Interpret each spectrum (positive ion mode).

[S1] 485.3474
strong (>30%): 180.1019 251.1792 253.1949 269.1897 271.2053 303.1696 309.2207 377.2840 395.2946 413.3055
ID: C27H49O7+; most likely C27H48O7 as [M+H]+. No structure assigned. Likely class: Steroids and steroid derivatives. tR 206 s.
Fragment ions: 251.1792: C19H23+; 253.1949: C19H25+; 395.2946: C27H39O2+ (H10O5 lost); 413.3055: C27H41O3+ (H8O4 lost)

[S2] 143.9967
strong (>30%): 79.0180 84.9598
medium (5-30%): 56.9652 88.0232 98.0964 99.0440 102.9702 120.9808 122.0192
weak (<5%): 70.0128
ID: Likely inorganic or metal-containing ion. A better scan would help confirm this. tR 206 s.

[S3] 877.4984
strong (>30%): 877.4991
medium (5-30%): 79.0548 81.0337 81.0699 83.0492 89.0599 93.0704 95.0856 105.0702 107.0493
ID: [M+Na]+ of C38H78O20; best candidate, uncertain: OCCOCCOCCOCCOCCOCCOCCOCCOCCOCCOCCOCCOCCOCCOCCOCCOCCOCCOCCO. Another ion of the same compound would help confirm this. tR 207 s.
Fragment ions: 79.0548: C6H7+; 81.0337: C5H5O+; 81.0699: C6H9+; 83.0492: C5H7O+; 89.0599: C4H9O2+; 93.0704: C7H9+; 95.0856: C7H11+; 105.0702: C8H9+; 107.0493: C7H7O+; 877.4991: C38H78NaO20+ (precursor)

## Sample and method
Species: Homo sapiens
Acquired on: Q Exactive
Study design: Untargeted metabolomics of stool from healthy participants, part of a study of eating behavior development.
Material: stool
Extract: ethanol-water (9:1)
Method: C18 RP-UHPLC, Q Exactive, positive mode
Clinical group: healthy
Study: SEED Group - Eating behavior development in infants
Tags: Metabolomics
Repository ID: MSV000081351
